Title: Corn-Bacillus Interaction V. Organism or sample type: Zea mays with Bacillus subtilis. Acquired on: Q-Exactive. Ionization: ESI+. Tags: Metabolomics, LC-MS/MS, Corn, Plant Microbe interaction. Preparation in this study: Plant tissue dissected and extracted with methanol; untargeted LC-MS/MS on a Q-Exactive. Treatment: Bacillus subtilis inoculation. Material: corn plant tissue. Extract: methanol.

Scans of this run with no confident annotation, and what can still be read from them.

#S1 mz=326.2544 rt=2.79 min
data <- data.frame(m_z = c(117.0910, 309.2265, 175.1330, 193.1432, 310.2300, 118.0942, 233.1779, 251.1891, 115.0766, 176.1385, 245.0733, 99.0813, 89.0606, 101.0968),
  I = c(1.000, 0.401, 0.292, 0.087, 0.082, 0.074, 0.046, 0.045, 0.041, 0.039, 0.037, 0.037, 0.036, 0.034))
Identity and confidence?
Tentatively PPG (5), CC(O)COC(C)COC(C)COC(C)COC(C)CO or a related isomer (C15H32O6, [M+NH4]+). Class: Organooxygen compounds.
Chance of each structure for C15H32O6 [M+NH4]+: PPG (5), CC(O)COC(C)COC(C)COC(C)COC(C)CO (33%); OCCCOCCCOCCCOCCCOCCCO (22%); CC(O)COCC(C)OCC(C)OCC(C)OCC(C)O (in silico) (6%); CC(O)COC(C)COCC(C)OCC(C)OCC(C)O (4%); CC(O)COCC(C)OC(C)COCC(C)OC(C)CO (3%); something else (32%)
Fragment ions: 309.2265 = C15H33O6+; 193.1432 = C9H21O4+; 175.1330 = C9H19O3+; 117.0910 = C6H13O2+

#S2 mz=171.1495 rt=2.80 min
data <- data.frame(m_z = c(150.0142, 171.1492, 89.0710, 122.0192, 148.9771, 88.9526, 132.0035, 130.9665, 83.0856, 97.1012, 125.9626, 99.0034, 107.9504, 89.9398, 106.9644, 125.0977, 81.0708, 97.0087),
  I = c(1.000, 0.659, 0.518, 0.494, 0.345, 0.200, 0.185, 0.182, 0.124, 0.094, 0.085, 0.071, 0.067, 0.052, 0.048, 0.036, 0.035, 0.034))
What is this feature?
Tentative composition C9H19N2O+. This spectrum alone may not be enough to confirm it. Much of the strong signal is not assigned to this ion.

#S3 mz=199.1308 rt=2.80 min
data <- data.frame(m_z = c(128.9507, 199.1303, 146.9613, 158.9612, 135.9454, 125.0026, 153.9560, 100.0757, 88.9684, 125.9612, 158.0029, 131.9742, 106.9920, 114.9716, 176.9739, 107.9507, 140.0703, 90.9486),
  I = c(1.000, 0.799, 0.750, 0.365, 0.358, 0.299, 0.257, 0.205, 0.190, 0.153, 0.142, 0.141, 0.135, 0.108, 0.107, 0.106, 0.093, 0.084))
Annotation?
Formula: undetermined. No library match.

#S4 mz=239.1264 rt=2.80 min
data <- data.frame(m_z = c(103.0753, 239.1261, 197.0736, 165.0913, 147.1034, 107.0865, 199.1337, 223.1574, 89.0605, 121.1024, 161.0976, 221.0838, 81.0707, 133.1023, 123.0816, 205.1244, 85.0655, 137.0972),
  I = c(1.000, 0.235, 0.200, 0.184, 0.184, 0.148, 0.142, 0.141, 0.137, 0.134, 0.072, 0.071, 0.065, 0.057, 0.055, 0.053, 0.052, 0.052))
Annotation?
Ion formula C13H19O4+; adduct and structure open. A better scan would help confirm this.
Fragment ions: 239.1261 = precursor; 165.0913 = C10H13O2+; 107.0865 = C8H11+; 103.0753 = C5H11O2+; 89.0605 = C4H9O2+; 85.0655 = C5H9O+; 81.0707 = C6H9+

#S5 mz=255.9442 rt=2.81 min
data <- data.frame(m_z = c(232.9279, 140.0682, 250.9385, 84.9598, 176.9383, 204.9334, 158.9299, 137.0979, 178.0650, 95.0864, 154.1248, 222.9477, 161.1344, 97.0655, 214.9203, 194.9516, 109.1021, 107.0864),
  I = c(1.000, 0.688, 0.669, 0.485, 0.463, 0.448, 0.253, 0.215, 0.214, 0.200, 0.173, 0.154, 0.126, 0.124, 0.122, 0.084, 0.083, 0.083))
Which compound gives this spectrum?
Likely inorganic or metal-containing ion.

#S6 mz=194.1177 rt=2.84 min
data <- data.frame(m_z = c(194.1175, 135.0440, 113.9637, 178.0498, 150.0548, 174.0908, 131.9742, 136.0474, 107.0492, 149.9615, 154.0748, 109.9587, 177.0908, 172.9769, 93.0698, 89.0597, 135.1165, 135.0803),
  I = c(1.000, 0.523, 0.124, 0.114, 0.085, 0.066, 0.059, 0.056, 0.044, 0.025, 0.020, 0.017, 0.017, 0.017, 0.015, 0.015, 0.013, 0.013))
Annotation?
Likely formula C11H15NO2 ([M+H]+, ion C11H16NO2+).
Fragment ions: 194.1175 = precursor; 150.0548 = C8H8NO2+; 135.0440 = C8H7O2+; 107.0492 = C7H7O+

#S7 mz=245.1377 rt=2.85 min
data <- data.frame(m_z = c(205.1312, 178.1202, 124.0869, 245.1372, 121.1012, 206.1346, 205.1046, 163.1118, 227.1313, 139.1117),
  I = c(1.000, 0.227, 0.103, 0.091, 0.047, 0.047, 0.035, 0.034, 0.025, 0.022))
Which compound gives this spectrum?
Tentative composition C12H21O5+. A better scan would help confirm this. Much of the strong signal is not assigned to this ion.

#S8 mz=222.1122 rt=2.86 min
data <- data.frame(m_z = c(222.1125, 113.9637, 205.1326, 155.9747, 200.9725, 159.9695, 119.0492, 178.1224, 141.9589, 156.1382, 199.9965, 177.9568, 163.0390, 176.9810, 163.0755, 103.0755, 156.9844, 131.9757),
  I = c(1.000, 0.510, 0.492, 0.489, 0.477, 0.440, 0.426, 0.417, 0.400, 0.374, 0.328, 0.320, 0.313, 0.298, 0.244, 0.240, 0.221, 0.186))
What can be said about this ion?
Ion formula C12H16NO3+; adduct and structure open. A better scan would help confirm this. Much of the strong signal is not assigned to this ion.

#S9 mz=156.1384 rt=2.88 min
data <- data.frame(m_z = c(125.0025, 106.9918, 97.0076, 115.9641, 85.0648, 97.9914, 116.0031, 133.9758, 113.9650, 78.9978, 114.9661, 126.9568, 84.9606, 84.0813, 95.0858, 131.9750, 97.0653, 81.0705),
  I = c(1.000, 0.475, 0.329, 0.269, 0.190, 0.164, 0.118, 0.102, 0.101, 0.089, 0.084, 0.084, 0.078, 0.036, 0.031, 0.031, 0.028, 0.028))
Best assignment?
Ion formula C9H18NO+; adduct and structure open. Possibly formed in the source. Much of the strong signal is not assigned to this ion.

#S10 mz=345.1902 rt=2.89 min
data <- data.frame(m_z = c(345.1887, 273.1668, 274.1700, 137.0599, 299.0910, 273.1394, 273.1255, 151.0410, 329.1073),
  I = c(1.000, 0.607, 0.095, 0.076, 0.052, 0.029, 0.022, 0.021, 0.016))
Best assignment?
Likely formula C15H30O7 ([M+Na]+, ion C15H30NaO7+). A better scan would help confirm this.
Chance of each structure for C15H30O7 [M+Na]+: CCCCOCCOCCOCCOCCOCCC(=O)O (39%); something else (61%)
Fragment ions: 345.1887 = precursor; 273.1668 = C12H26NaO5+; 137.0599 = C8H9O2+

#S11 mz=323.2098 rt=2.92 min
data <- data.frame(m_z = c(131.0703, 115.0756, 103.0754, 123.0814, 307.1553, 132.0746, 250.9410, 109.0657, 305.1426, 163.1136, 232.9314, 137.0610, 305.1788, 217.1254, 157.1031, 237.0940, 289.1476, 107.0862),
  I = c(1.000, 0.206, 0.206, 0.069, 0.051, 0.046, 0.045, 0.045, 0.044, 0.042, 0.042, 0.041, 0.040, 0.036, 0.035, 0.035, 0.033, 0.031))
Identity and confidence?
Low-mass fragments fit 131.0703 C6H11O3+, 123.0814 C8H11O+, 115.0756 C6H11O2+. Formula: undetermined. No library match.

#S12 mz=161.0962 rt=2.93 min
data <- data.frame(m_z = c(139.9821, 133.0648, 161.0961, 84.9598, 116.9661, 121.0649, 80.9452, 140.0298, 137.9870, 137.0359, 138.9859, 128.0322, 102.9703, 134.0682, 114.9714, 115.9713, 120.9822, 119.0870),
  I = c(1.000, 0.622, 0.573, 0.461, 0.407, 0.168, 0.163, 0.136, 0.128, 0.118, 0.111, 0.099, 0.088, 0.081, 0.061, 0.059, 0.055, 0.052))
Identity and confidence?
Ion formula C11H13O+; adduct and structure open. Another ion of the same compound would help confirm this. Much of the strong signal is not assigned to this ion.

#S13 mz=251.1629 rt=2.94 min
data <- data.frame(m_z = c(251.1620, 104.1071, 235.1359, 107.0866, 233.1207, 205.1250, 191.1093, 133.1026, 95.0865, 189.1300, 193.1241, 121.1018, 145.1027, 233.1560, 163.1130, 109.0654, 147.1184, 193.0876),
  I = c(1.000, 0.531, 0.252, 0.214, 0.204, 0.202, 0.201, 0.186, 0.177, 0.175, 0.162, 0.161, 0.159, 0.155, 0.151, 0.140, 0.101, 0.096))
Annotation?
Low-mass fragments fit 121.1018 C9H13+, 109.0654 C7H9O+, 104.1071 C5H14NO+. Possible markers: 104.1071 (choline). Formula: undetermined. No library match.

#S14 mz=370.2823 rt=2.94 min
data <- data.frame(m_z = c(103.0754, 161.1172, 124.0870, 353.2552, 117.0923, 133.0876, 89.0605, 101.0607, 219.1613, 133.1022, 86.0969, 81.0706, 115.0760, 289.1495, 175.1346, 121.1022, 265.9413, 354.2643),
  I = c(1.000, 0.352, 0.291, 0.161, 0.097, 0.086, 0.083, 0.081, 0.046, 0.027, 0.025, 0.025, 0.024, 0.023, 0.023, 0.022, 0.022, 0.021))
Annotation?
Likely formula C17H36O7 ([M+NH4]+, ion C17H40NO7+). A better scan would help confirm this.
Fragment ions: 353.2552 = C17H37O7+; 161.1172 = C8H17O3+; 103.0754 = C5H11O2+; 101.0607 = C5H9O2+; 89.0605 = C4H9O2+

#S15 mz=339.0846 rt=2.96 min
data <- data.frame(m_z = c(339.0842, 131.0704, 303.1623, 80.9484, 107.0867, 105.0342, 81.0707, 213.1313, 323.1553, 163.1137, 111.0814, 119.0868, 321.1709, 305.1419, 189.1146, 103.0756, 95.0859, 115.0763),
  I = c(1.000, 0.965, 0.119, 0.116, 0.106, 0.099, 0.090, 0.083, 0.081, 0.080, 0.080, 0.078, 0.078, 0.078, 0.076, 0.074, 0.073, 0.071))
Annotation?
Tentative composition C17H16NaO6+.
Fragment ions: 339.0842 = precursor; 131.0704 = C6H11O3+; 115.0763 = C6H11O2+; 111.0814 = C7H11O+; 105.0342 = C7H5O+; 103.0756 = C5H11O2+; 95.0859 = C7H11+; 81.0707 = C6H9+

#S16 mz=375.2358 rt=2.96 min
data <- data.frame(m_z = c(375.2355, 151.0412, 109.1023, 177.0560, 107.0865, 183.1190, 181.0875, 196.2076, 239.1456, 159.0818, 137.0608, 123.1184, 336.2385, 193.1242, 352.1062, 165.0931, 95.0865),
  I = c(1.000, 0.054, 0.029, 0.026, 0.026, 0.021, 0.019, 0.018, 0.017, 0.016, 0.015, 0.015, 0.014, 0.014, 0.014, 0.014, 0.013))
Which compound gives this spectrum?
Ion formula C17H36NaO7+; adduct and structure open. Another ion of the same compound would help confirm this.

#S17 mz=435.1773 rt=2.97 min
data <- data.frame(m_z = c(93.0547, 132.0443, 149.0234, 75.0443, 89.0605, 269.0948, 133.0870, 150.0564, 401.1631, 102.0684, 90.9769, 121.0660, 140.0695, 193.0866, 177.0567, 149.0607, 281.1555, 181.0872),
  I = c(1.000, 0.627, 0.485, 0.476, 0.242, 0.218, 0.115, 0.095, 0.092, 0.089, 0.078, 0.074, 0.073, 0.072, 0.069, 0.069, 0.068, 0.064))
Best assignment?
Likely formula C21H26N2O8 ([M+H]+, ion C21H27N2O8+). Class: Benzene and substituted derivatives. A better scan would help confirm this.
Chance of each structure for C21H26N2O8 [M+H]+: O=C(Nc1ccc(Cc2ccc(NC(=O)OCC(O)CO)cc2)cc1)OCC(O)CO (in silico) (15%); something else (85%)
Fragment ions: 269.0948 = C20H13O+; 193.0866 = C11H13O3+; 149.0234 = C8H5O3+; 132.0443 = C8H6NO+; 93.0547 = C3H9O3+; 89.0605 = C4H9O2+; 75.0443 = C3H7O2+

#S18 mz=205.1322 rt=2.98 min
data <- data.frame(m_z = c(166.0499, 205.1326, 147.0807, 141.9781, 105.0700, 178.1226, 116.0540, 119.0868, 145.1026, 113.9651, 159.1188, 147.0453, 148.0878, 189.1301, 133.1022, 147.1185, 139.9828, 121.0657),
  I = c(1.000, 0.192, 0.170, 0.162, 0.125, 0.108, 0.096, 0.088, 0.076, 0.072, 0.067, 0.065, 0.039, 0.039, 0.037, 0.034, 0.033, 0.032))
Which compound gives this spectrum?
Tentative composition C10H18N2NaO+. A better scan would help confirm this. Much of the strong signal is not assigned to this ion.

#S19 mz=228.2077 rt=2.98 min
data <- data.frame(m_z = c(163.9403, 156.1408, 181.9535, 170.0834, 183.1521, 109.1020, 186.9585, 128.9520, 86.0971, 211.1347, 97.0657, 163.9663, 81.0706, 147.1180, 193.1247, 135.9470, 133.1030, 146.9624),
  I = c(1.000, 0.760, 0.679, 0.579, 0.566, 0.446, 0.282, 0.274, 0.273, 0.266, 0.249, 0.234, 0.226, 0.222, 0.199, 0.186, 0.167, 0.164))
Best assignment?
Tentative composition C12H26N3O+. A better scan would help confirm this.

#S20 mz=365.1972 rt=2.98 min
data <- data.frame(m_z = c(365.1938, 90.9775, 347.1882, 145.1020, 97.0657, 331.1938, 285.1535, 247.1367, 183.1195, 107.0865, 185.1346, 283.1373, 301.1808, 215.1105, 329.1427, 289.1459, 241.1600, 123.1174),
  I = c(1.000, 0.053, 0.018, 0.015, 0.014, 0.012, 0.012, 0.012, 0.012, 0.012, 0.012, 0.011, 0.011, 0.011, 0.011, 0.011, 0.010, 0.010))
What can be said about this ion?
Tentative composition C20H29O6+.

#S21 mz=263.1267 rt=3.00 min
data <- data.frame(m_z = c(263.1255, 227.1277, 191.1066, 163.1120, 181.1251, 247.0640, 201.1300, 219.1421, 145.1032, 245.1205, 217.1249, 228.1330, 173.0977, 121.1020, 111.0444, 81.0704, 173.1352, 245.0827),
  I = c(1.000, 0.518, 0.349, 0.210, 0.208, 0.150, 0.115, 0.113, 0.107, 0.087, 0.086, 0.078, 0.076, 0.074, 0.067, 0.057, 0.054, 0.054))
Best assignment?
Low-mass fragments fit 163.1120 C11H15O+, 121.1020 C9H13+, 111.0444 C6H7O2+, 81.0704 C6H9+. Tentative formulas, best first: C15H19O4+ (45% of fragment height). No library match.

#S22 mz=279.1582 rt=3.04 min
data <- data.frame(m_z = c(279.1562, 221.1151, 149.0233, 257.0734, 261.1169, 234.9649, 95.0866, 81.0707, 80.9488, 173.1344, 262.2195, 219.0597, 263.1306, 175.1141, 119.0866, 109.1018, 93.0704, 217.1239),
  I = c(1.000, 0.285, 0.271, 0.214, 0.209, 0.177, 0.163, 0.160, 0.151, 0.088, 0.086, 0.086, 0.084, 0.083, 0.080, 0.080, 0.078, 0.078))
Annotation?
Low-mass fragments fit 109.1018 C8H13+, 93.0704 C7H9+, 81.0707 C6H9+. Formula: undetermined. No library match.

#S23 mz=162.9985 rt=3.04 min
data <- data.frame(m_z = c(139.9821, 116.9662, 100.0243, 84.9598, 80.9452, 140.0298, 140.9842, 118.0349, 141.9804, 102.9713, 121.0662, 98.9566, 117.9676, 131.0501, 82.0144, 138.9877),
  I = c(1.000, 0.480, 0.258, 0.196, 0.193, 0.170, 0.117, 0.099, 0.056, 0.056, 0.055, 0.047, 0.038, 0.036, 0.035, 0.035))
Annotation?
Likely inorganic or metal-containing ion. A better scan would help confirm this.

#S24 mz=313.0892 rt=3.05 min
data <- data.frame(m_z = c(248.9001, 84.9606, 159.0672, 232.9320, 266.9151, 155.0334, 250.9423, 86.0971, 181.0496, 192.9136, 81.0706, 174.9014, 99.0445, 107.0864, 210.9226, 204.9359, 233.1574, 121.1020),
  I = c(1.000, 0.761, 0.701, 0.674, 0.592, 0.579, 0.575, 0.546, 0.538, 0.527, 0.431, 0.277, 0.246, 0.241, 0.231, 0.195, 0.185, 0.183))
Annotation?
Low-mass fragments fit 107.0864 C8H11+, 99.0445 C5H7O2+, 86.0971 C5H12N+, 81.0706 C6H9+. Possible markers: 86.0971 (leucine or isoleucine immonium). Formula: undetermined. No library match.

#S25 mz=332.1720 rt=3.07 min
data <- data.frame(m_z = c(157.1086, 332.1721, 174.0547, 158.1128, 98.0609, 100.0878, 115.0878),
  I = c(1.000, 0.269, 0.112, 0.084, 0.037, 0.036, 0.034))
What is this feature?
Formula: undetermined. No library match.
